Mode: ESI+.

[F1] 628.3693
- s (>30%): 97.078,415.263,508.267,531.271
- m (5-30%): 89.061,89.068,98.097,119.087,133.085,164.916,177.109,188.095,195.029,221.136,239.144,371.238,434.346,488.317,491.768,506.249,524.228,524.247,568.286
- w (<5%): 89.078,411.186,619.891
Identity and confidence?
Small ions: 98.097 C6H12N+, 89.061 C4H9O2+. No formula scored well. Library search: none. RT = 131 s

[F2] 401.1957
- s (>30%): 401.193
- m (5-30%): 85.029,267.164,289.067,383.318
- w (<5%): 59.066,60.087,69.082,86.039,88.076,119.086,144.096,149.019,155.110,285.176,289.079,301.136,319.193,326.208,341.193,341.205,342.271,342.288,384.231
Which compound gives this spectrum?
Small ions: 119.086 C9H11+, 88.076 C4H10NO+, 85.029 C4H5O2+. No formula scored well. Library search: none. RT = 117 s

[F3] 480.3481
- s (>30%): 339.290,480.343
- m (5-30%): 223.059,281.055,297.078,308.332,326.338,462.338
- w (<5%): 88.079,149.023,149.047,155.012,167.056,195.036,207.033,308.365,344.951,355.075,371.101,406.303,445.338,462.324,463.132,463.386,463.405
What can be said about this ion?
Losses from the precursor: H2O to 462.338. Tentatively the lipid LPC O-16:1 (C24H50NO6P, [M+H]+). This scan alone may not settle the call. (p = 0.59). RT = 208 s

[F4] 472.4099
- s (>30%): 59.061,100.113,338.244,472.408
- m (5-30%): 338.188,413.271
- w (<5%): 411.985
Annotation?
Small ions: 100.113 C6H14N+, 59.061 C2H7N2+. No formula scored well. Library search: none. RT = 256 s

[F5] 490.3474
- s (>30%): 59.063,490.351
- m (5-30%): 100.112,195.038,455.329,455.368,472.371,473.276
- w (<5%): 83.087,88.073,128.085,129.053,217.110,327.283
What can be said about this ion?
Small ions: 100.112 C6H14N+, 83.087 C6H11+. No formula scored well. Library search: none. RT = 121 s

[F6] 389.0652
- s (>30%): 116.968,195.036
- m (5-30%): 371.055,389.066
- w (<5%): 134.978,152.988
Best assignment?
The ion at 195.036 would be the monomer if this is a proton-bound dimer. Losses from the precursor: H2O to 371.055. Ranked ion formulas (unconfirmed): C13H18N4O6PS+ 0.08. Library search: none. RT = 176 s

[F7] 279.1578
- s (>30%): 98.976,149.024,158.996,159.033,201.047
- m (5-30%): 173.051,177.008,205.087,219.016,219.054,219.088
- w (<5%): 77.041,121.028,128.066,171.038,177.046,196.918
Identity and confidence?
Reads as calcium adduct ion (CaC10H27N2O4+). (p = 0.73). RT = 96 s

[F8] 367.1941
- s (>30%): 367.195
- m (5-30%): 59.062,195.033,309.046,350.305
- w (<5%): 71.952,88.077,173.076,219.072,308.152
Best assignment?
Small ions: 88.077 C4H10NO+, 59.062 C2H7N2+. No formula scored well. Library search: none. RT = 99 s

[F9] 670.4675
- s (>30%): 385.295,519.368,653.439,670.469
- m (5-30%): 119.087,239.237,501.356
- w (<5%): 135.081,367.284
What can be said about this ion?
Peaks explained: 653.439 C40H61O7+, 519.368 C31H51O6+, 501.356 C31H49O5+, 385.295 C22H41O5+. Ion formula probably C40H64NO7+. (p = 0.62). RT = 310 s

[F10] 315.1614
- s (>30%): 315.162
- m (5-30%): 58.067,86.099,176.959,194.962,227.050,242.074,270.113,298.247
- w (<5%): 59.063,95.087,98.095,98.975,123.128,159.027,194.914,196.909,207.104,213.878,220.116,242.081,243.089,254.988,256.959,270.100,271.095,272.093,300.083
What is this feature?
Main product ions: 242.074 C15H13ClN+, 98.975 C3ClN2+, 98.095 C6H12N+, 95.087 C7H11+. Ion formula C19H24ClN2+; adduct and structure open. RT = 7 s

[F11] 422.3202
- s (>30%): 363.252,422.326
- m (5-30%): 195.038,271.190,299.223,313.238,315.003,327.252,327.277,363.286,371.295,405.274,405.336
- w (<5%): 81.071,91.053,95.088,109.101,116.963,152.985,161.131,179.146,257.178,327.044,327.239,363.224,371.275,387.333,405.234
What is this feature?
Probably CAR 16:0, C23H45NO4, as [M+Na]+. Another ion of the same compound would help confirm this. (p = 0.71). RT = 99 s

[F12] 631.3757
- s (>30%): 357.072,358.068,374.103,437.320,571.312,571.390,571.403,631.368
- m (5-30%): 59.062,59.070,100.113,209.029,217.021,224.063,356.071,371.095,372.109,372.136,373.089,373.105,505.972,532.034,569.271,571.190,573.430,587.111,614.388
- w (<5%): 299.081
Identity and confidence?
Small ions: 100.113 C6H14N+, 59.062 C2H7N2+. No formula scored well. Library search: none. RT = 249 s

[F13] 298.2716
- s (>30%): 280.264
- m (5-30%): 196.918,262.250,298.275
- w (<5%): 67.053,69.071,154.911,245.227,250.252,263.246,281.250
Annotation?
Losses from the precursor: H2O to 280.264. Tentatively the lipid SPB 18:2;O2 (C18H35NO2, [M+H]+). (p = 0.63). RT = 91 s

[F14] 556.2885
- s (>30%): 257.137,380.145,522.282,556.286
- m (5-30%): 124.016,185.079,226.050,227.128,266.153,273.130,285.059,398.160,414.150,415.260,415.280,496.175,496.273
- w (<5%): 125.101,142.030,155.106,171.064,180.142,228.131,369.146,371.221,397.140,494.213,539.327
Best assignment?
Losses from the precursor: C2H4O2 to 496.273. Ranked ion formulas (unconfirmed): C24H47NO11P+ 0.09. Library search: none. RT = 72 s

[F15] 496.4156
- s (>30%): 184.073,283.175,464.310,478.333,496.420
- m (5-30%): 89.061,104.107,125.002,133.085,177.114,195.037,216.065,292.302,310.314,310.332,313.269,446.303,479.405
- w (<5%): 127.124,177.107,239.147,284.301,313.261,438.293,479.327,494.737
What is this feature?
Small ions: 104.107 C5H14NO+, 89.061 C4H9O2+. Often a marker: 104.107 (choline); isomers are possible. No formula scored well. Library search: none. RT = 123 s

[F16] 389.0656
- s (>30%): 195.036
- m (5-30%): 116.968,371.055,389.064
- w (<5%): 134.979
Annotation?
The ion at 195.036 would be the monomer if this is a proton-bound dimer. Losses from the precursor: H2O to 371.055. Ranked ion formulas (unconfirmed): C13H18N4O6PS+ 0.10. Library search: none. RT = 307 s

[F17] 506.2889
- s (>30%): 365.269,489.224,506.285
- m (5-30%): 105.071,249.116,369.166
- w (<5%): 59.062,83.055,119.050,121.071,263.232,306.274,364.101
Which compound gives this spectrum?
Losses from the precursor: C2H8NO4P to 365.269. Assigned ions: 369.166 C15H30O8P+, 365.269 C22H37O4+, 105.071 C8H9+. Ion formula probably C24H45NO8P+. RT = 89 s

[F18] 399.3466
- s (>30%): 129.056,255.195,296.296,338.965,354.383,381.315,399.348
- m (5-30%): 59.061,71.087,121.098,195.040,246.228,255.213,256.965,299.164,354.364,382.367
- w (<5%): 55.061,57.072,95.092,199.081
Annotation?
Small ions: 71.087 C5H11+, 59.061 C2H7N2+. No formula scored well. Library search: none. RT = 307 s

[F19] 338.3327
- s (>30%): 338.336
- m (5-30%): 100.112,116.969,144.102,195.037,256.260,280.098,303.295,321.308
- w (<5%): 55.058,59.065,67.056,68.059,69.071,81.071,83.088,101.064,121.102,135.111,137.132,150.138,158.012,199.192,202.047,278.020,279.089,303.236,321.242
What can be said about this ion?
Losses from the precursor: NH3 to 321.308. Small ions: 121.102 C9H13+, 100.112 C6H14N+, 69.071 C5H9+. No formula scored well. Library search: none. RT = 236 s

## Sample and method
Species: Mus musculus
Genotype: ob/+ heterozygote
Material: sciatic nerve
Treatment: control diet
Method: QTOF positive mode
Strain: BTBR
Time: 36 weeks of age
Dataset: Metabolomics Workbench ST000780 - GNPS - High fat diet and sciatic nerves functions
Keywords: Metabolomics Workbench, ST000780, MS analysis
